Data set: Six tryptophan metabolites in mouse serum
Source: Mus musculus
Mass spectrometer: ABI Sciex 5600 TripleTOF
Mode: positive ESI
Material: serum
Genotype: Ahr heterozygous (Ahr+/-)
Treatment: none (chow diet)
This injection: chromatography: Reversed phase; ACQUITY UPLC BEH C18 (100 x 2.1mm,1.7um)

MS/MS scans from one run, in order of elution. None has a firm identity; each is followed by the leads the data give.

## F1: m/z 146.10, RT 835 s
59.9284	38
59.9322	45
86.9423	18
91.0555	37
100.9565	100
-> Reads as inorganic or metal-containing ion. A better scan would help confirm this. Confidence 0.78.

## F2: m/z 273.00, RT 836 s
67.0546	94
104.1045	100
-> Reads as inorganic or metal-containing ion. A better scan would help confirm this. Confidence 0.78.

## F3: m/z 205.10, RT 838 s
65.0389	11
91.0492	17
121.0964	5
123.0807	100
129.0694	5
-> Fragments with one fitting formula: 65.0389 C5H5+.
